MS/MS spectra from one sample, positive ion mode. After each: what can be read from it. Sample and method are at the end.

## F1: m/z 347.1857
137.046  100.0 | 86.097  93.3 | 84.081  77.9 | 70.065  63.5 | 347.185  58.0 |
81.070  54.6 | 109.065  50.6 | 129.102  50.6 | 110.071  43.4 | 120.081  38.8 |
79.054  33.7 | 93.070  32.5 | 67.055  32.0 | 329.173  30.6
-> Fragments with one fitting formula: 137.046 C5H5N4O+, 129.102 C6H13N2O+, 120.081 C8H10N+, 110.071 C5H8N3+, 109.065 C7H9O+, 93.070 C7H9+, 86.097 C5H12N+, 84.081 C5H10N+, 81.070 C6H9+, 79.054 C6H7+, 70.065 C4H8N+, 67.055 C5H7+. tR 203 s.

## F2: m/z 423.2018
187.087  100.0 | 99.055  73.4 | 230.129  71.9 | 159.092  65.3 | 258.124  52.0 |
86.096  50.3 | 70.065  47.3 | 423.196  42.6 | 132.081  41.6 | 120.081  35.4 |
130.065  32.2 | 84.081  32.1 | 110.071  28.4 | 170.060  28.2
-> Tentatively CC(N)C(=O)NC(Cc1c[nH]c2ccccc12)C(=O)NC(Cc1ccccc1)C(=O)O or a related isomer (C23H26N4O4, [M+H]+). Likely class: Polypeptides. tR 204 s.
Peaks: 258.124 = C14H16N3O2+ (C9H11NO2 lost); 230.129 = C13H16N3O+ (C10H11NO3 lost); 187.087 = C11H11N2O+; 170.060 = C11H8NO+; 159.092 = C10H11N2+; 132.081 = C9H10N+; 130.065 = C9H8N+; 120.081 = C8H10N+; 110.071 = C5H8N3+; 99.055 = C4H7N2O+; 86.096 = C5H12N+; 84.081 = C5H10N+; 70.065 = C4H8N+
Possible structures for C23H26N4O4 [M+H]+ (probability): CC(N)C(=O)NC(Cc1c[nH]c2ccccc12)C(=O)NC(Cc1ccccc1)C(=O)O 0.63; not listed 0.37

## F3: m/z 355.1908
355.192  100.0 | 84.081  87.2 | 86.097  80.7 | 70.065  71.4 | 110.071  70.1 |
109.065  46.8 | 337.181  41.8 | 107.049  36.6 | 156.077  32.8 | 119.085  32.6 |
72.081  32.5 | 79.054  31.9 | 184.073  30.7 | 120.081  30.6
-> Losses from the precursor: H2O to 337.181. Fragments with one fitting formula: 156.077 C6H10N3O2+, 120.081 C8H10N+, 119.085 C9H11+, 110.071 C5H8N3+, 109.065 C7H9O+, 107.049 C7H7O+, 86.097 C5H12N+, 84.081 C5H10N+, 79.054 C6H7+, 72.081 C4H10N+, 70.065 C4H8N+. Tentative formulas, best first: C15H27N6O2S+ (score 0.23, explains 96%). tR 204 s.

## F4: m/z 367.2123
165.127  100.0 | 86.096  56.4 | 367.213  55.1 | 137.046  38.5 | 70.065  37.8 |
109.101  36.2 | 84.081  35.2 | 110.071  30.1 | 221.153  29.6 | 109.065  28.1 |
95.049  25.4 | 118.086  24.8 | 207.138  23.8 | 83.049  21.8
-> Losses from the precursor: C6H10O4 to 221.153. Fragments with one fitting formula: 165.127 C11H17O+, 137.046 C5H5N4O+, 118.086 C5H12NO2+, 110.071 C5H8N3+, 109.101 C8H13+, 109.065 C7H9O+, 95.049 C6H7O+, 86.096 C5H12N+, 84.081 C5H10N+, 83.049 C5H7O+, 70.065 C4H8N+. Tentative formulas, best first: C21H27N4O2+ (score 0.17, explains 96%). tR 205 s.

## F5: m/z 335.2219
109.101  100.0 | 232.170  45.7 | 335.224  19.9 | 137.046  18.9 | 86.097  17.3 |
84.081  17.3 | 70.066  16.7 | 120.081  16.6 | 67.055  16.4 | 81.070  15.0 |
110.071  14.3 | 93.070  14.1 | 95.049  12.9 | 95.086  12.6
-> Fragments with one fitting formula: 120.081 C8H10N+, 110.071 C5H8N3+, 109.101 C8H13+, 95.086 C7H11+, 95.049 C6H7O+, 93.070 C7H9+, 86.097 C5H12N+, 84.081 C5H10N+, 81.070 C6H9+, 70.066 C4H8N+, 67.055 C5H7+. tR 205 s.

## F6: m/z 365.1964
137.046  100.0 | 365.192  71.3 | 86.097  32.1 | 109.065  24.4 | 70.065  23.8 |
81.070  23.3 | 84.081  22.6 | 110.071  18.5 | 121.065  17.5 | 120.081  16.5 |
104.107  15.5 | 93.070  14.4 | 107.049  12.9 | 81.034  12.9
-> Fragments with one fitting formula: 137.046 C5H5N4O+, 121.065 C8H9O+, 120.081 C8H10N+, 110.071 C5H8N3+, 109.065 C7H9O+, 107.049 C7H7O+, 104.107 C5H14NO+, 93.070 C7H9+, 86.097 C5H12N+, 84.081 C5H10N+, 81.070 C6H9+, 81.034 C5H5O+, 70.065 C4H8N+. Tentative formulas, best first: C21H25N4O2+ (score 0.43, explains 96%). tR 205 s.

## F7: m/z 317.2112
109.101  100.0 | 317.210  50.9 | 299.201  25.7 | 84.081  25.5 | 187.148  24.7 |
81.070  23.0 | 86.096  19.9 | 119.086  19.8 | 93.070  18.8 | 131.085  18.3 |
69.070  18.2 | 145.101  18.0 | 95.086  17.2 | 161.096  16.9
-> Losses from the precursor: H2O to 299.201. Fragments with one fitting formula: 145.101 C11H13+, 131.085 C10H11+, 119.086 C9H11+, 109.101 C8H13+, 95.086 C7H11+, 93.070 C7H9+, 86.096 C5H12N+, 84.081 C5H10N+, 81.070 C6H9+, 69.070 C5H9+. tR 207 s.

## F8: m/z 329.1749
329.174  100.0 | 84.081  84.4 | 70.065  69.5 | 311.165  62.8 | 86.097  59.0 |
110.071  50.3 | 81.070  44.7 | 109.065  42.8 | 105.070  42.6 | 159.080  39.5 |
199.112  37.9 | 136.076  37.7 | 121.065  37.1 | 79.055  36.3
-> Losses from the precursor: H2O to 311.165. Fragments with one fitting formula: 136.076 C8H10NO+, 121.065 C8H9O+, 110.071 C5H8N3+, 109.065 C7H9O+, 105.070 C8H9+, 86.097 C5H12N+, 84.081 C5H10N+, 81.070 C6H9+, 79.055 C6H7+, 70.065 C4H8N+. tR 207 s.

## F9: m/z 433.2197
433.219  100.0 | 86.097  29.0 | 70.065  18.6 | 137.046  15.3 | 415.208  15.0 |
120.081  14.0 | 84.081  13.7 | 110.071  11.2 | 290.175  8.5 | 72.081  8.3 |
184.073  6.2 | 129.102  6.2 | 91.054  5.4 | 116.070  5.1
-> Losses from the precursor: H2O to 415.208. Tentative formulas, best first: C20H29N6O5+ (score 0.69, explains 100%). Top candidate: [M+H]+ of C20H28N6O5. If C20H29N6O5+: assigned ions: 415.208 C20H27N6O4+, 290.175 C17H24NO3+, 137.046 C5H5N4O+, 129.102 C6H13N2O+, 120.081 C8H10N+, 116.070 C5H10NO2+, 110.071 C5H8N3+, 91.054 C7H7+, 86.097 C5H12N+, 84.081 C5H10N+, 72.081 C4H10N+, 70.065 C4H8N+. tR 208 s.

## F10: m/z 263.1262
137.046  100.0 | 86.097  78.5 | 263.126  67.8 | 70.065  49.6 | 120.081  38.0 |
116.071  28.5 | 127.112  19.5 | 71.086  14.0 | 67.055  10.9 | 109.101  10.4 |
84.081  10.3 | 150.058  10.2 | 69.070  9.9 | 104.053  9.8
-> Fragments with one fitting formula: 137.046 C5H5N4O+, 127.112 C8H15O+, 120.081 C8H10N+, 116.071 C5H10NO2+, 109.101 C8H13+, 86.097 C5H12N+, 84.081 C5H10N+, 71.086 C5H11+, 70.065 C4H8N+, 69.070 C5H9+, 67.055 C5H7+. tR 208 s.

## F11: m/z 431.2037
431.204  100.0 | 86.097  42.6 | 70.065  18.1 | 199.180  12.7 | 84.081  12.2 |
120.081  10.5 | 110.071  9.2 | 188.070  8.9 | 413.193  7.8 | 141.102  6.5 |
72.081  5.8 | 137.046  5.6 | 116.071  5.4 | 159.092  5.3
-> Losses from the precursor: H2O to 413.193. Tentative formulas, best first: C20H27N6O5+ (score 0.65, explains 96%). Top candidate: [M+H]+ of C20H26N6O5. If C20H27N6O5+: fragments: 413.193 C20H25N6O4+, 188.070 C11H10NO2+, 159.092 C10H11N2+, 141.102 C7H13N2O+, 137.046 C5H5N4O+, 120.081 C8H10N+, 116.071 C5H10NO2+, 110.071 C5H8N3+, 86.097 C5H12N+, 84.081 C5H10N+, 72.081 C4H10N+, 70.065 C4H8N+. tR 210 s.

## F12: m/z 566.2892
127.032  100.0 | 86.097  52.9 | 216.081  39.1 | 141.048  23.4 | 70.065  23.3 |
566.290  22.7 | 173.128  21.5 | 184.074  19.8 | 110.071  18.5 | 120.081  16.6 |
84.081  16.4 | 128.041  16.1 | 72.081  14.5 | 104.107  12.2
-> Tentative formulas, best first: C28H44N3O7S+ (score 0.80, explains 97%). Top candidate: [M+H]+ of C28H43N3O7S. If C28H44N3O7S+: peaks explained: 173.128 C8H17N2O2+, 141.048 C6H9N2S+, 127.032 C5H7N2S+, 120.081 C8H10N+, 110.071 C5H8N3+, 104.107 C5H14NO+, 86.097 C5H12N+, 84.081 C5H10N+, 72.081 C4H10N+, 70.065 C4H8N+. tR 211 s.

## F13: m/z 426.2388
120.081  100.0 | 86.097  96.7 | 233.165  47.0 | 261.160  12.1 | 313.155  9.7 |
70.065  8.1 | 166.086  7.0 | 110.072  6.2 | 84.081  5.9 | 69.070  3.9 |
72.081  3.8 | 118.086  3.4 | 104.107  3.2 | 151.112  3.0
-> Tentatively Leu-Phe-Phe, CC(C)CC(N)C(=O)NC(Cc1ccccc1)C(=O)NC(Cc1ccccc1)C(=O)O or a related isomer (C24H31N3O4, [M+H]+). tR 212 s.
Peaks: 313.155 = C18H21N2O3+ (C6H11NO lost); 261.160 = C15H21N2O2+ (C9H11NO2 lost); 233.165 = C14H21N2O+ (C10H11NO3 lost); 166.086 = C9H12NO2+; 120.081 = C8H10N+; 110.072 = C5H8N3+; 86.097 = C5H12N+; 84.081 = C5H10N+; 70.065 = C4H8N+
Possible structures for C24H31N3O4 [M+H]+ (probability): Phe-Leu-Phe, CC(C)CC(NC(=O)C(N)Cc1ccccc1)C(=O)NC(Cc1ccccc1)C(=O)O 0.25; Leu-Phe-Phe, CC(C)CC(N)C(=O)NC(Cc1ccccc1)C(=O)NC(Cc1ccccc1)C(=O)O 0.14; Phe-Phe-Leu, CC(C)CC(NC(=O)C(Cc1ccccc1)NC(=O)C(N)Cc1ccccc1)C(=O)O 0.04; Phe-Ile-Phe, CCC(C)C(NC(=O)C(N)Cc1ccccc1)C(=O)NC(Cc1ccccc1)C(=O)O 0.03; not listed 0.54

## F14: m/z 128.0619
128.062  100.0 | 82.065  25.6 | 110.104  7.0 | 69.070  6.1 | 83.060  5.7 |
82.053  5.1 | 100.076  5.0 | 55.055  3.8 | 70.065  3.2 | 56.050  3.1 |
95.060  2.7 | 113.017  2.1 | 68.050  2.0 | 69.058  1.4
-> No confident match or formula. tR 213 s.

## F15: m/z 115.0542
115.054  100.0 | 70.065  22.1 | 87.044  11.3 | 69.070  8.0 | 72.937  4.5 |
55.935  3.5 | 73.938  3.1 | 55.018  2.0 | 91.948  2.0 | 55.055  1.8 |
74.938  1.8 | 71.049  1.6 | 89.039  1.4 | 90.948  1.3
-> Reads as inorganic or metal-containing ion. This scan alone may not settle the call. tR 213 s.

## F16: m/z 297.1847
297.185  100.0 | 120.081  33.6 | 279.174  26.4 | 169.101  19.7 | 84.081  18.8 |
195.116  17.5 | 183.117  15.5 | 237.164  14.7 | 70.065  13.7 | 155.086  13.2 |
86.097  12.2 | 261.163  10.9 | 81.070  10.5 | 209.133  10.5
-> Losses from the precursor: H2O to 279.174, 2 H2O to 261.163, C2H4O2 to 237.164. Fragments with one fitting formula: 169.101 C13H13+, 155.086 C12H11+, 120.081 C8H10N+, 86.097 C5H12N+, 84.081 C5H10N+, 81.070 C6H9+, 70.065 C4H8N+. tR 214 s.

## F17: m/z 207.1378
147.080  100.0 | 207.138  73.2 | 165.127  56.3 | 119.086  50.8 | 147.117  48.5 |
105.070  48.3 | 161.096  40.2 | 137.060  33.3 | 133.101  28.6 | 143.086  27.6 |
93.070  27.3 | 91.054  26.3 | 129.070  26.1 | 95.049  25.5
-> Likely formula C13H18O2 ([M+H]+, ion C13H19O2+). This scan alone may not settle the call. tR 214 s.
Peaks: 207.138 = precursor; 165.127 = C11H17O+ (C2H2O lost); 161.096 = C11H13O+ (C2H6O lost); 147.117 = C11H15+ (C2H4O2 lost); 147.080 = C10H11O+ (C3H8O lost); 143.086 = C11H11+ (C2H8O2 lost); 137.060 = C8H9O2+ (C5H10 lost); 133.101 = C10H13+ (C3H6O2 lost); 129.070 = C10H9+ (C3H10O2 lost); 119.086 = C9H11+ (C4H8O2 lost); 105.070 = C8H9+ (C5H10O2 lost); 95.049 = C6H7O+ (C7H12O lost); 93.070 = C7H9+ (C6H10O2 lost); 91.054 = C7H7+ (C6H12O2 lost)
Possible structures for C13H18O2 [M+H]+ (probability): 4-Oxo-b-ionone, CC(=O)C=CC1=C(C)C(=O)CCC1(C)C 0.06; CC1=CCC2(O1)C(C)=CC(=O)CC2(C)C 0.06; 3,5,5-trimethyl-4-[(E)-3-oxobut-1-enyl]cyclohex-3-en-1-one, CC(=O)C=CC1=C(C)CC(=O)CC1(C)C 0.04; not listed 0.84

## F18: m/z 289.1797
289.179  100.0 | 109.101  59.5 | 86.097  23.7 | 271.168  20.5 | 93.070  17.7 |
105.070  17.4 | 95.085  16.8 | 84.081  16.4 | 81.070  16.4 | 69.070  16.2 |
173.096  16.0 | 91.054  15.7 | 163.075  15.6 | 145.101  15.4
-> Losses from the precursor: H2O to 271.168. Fragments with one fitting formula: 145.101 C11H13+, 109.101 C8H13+, 105.070 C8H9+, 95.085 C7H11+, 93.070 C7H9+, 91.054 C7H7+, 86.097 C5H12N+, 84.081 C5H10N+, 81.070 C6H9+, 69.070 C5H9+. tR 215 s.

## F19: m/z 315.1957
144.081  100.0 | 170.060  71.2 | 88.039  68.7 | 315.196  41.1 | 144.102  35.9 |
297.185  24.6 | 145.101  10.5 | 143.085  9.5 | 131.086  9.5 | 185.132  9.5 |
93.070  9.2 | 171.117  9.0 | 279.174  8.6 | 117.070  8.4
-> Composition C20H27O3+; not identified further. Much of the strong signal is not assigned to this ion. tR 216 s.

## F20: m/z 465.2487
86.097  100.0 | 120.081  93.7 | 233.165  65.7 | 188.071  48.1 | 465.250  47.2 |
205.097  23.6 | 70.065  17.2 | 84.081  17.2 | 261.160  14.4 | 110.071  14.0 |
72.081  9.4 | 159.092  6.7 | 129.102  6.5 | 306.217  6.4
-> Likely formula C26H32N4O4 ([M+H]+, ion C26H33N4O4+). tR 217 s.
Peaks: 465.250 = precursor; 306.217 = C17H28N3O2+ (C9H5NO2 lost); 261.160 = C15H21N2O2+; 233.165 = C14H21N2O+; 205.097 = C11H13N2O2+; 188.071 = C11H10NO2+; 159.092 = C10H11N2+; 129.102 = C6H13N2O+; 120.081 = C8H10N+; 110.071 = C5H8N3+; 86.097 = C5H12N+; 84.081 = C5H10N+; 72.081 = C4H10N+; 70.065 = C4H8N+
Possible structures for C26H32N4O4 [M+H]+ (probability): CCC(C)C(NC(=O)C(N)Cc1ccccc1)C(=O)NC(Cc1c[nH]c2ccccc12)C(=O)O 0.30; CCC(C)C(N)C(=O)NC(Cc1ccccc1)C(=O)NC(Cc1c[nH]c2ccccc12)C(=O)O 0.05; not listed 0.65

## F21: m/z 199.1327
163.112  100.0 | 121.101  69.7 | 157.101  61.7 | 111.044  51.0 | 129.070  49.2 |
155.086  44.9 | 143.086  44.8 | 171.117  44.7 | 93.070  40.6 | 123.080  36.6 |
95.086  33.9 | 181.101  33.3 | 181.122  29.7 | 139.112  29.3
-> Losses from the precursor: H2O to 181.122, 2 H2O to 163.112, C2H4O2 to 139.112. Fragments with one fitting formula: 139.112 C9H15O+, 123.080 C8H11O+, 121.101 C9H13+, 111.044 C6H7O2+, 95.086 C7H11+, 93.070 C7H9+. tR 218 s.

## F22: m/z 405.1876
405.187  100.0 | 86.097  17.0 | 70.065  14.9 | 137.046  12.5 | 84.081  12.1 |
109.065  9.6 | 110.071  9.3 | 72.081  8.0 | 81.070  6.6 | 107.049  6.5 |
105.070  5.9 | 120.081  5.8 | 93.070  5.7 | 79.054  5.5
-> Fragments with one fitting formula: 137.046 C5H5N4O+, 120.081 C8H10N+, 110.071 C5H8N3+, 109.065 C7H9O+, 107.049 C7H7O+, 105.070 C8H9+, 93.070 C7H9+, 86.097 C5H12N+, 84.081 C5H10N+, 81.070 C6H9+, 79.054 C6H7+, 72.081 C4H10N+, 70.065 C4H8N+. Tentative formulas, best first: C18H33N2O4S2+ (score 0.18, explains 94%); C18H25N6O5+ (score 0.18, explains 100%). tR 218 s.

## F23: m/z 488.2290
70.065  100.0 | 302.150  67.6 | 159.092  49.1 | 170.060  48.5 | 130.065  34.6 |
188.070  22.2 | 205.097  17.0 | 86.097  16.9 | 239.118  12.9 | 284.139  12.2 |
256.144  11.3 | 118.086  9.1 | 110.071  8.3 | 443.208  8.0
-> Likely NC(Cc1c[nH]c2ccccc12)C(=O)N1CCCC1C(=O)NC(Cc1c[nH]c2ccccc12)C(=O)O or a close isomer (C27H29N5O4, [M+H]+). tR 219 s.
Peaks: 443.208 = C26H27N4O3+ (CH3NO lost); 302.150 = C16H20N3O3+ (C11H10N2O lost); 284.139 = C16H18N3O2+; 256.144 = C15H18N3O+; 239.118 = C15H15N2O+; 205.097 = C11H13N2O2+; 188.070 = C11H10NO2+; 170.060 = C11H8NO+; 159.092 = C10H11N2+; 130.065 = C9H8N+; 118.086 = C5H12NO2+; 110.071 = C5H8N3+; 86.097 = C5H12N+; 70.065 = C4H8N+
Possible structures for C27H29N5O4 [M+H]+ (probability): NC(Cc1c[nH]c2ccccc12)C(=O)N1CCCC1C(=O)NC(Cc1c[nH]c2ccccc12)C(=O)O 0.73; not listed 0.27

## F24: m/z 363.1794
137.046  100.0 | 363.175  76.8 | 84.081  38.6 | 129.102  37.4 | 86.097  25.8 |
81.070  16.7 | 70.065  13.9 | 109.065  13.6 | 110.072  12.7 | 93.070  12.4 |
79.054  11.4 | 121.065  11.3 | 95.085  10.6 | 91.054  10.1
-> Fragments with one fitting formula: 137.046 C5H5N4O+, 129.102 C6H13N2O+, 121.065 C8H9O+, 110.072 C5H8N3+, 109.065 C7H9O+, 95.085 C7H11+, 93.070 C7H9+, 91.054 C7H7+, 86.097 C5H12N+, 84.081 C5H10N+, 81.070 C6H9+, 79.054 C6H7+, 70.065 C4H8N+. Tentative formulas, best first: C15H28ClN4O4+ (score 0.19, explains 100%). tR 219 s.

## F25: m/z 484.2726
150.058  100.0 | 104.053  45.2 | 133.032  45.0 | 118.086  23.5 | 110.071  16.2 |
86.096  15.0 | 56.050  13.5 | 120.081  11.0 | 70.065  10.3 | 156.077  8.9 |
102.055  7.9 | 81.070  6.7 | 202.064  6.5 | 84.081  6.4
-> Tentatively CC(CC(=O)NCCS(=O)(=O)O)C1CCC2C3C(O)CC4CC(O)CCC4(C)C3CC(O)C12C or a related isomer (C25H43NO7S, [M+H-H2O]+). This scan alone may not settle the call. tR 220 s.
Peaks: 202.064 = C15H8N+; 150.058 = C5H12NO2S+; 133.032 = C5H9O2S+; 120.081 = C8H10N+; 118.086 = C5H12NO2+; 104.053 = C4H10NS+; 102.055 = C4H8NO2+; 86.096 = C5H12N+; 84.081 = C5H10N+; 81.070 = C6H9+; 70.065 = C4H8N+; 56.050 = C3H6N+
Possible structures for C25H43NO7S [M+H-H2O]+ (probability): CC(CC(=O)NCCS(=O)(=O)O)C1CCC2C3C(O)CC4CC(O)CCC4(C)C3CC(O)C12C 0.16; not listed 0.84

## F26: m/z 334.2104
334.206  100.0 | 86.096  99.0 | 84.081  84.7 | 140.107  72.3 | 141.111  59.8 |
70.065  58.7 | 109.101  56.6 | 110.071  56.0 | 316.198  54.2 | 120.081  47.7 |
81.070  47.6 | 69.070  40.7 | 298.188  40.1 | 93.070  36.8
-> Fragments with one fitting formula: 140.107 C8H14NO+, 120.081 C8H10N+, 110.071 C5H8N3+, 109.101 C8H13+, 93.070 C7H9+, 86.096 C5H12N+, 84.081 C5H10N+, 81.070 C6H9+, 70.065 C4H8N+, 69.070 C5H9+. Tentative formulas, best first: C16H29N3NaO3+ (score 0.09, explains 89%). tR 221 s.

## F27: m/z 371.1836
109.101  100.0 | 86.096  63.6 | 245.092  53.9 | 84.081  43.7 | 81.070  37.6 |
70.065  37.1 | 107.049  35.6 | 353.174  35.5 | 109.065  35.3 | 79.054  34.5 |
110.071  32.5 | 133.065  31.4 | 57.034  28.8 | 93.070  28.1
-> Fragments with one fitting formula: 110.071 C5H8N3+, 109.101 C8H13+, 109.065 C7H9O+, 107.049 C7H7O+, 93.070 C7H9+, 86.096 C5H12N+, 84.081 C5H10N+, 81.070 C6H9+, 79.054 C6H7+, 70.065 C4H8N+, 57.034 C3H5O+. tR 221 s.

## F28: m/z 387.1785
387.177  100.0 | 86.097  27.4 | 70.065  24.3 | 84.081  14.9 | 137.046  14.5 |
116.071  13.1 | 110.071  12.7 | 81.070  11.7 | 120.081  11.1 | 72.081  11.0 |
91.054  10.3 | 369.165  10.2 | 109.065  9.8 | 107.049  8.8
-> Fragments with one fitting formula: 137.046 C5H5N4O+, 120.081 C8H10N+, 116.071 C5H10NO2+, 110.071 C5H8N3+, 109.065 C7H9O+, 107.049 C7H7O+, 91.054 C7H7+, 86.097 C5H12N+, 84.081 C5H10N+, 81.070 C6H9+, 72.081 C4H10N+, 70.065 C4H8N+. Tentative formulas, best first: C18H23N6O4+ (score 0.12, explains 91%). tR 222 s.

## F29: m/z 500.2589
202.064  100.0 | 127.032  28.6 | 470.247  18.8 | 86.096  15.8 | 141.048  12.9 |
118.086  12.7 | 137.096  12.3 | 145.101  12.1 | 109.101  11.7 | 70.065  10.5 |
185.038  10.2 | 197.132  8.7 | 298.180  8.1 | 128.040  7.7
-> Fragments with one fitting formula: 145.101 C11H13+, 137.096 C9H13O+, 118.086 C5H12NO2+, 109.101 C8H13+, 86.096 C5H12N+, 70.065 C4H8N+. Tentative formulas, best first: C27H38N3O4S+ (score 0.12, explains 100%). tR 223 s.

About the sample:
Source given for the study: environmental samples
MS platform: Q Exactive
Preparation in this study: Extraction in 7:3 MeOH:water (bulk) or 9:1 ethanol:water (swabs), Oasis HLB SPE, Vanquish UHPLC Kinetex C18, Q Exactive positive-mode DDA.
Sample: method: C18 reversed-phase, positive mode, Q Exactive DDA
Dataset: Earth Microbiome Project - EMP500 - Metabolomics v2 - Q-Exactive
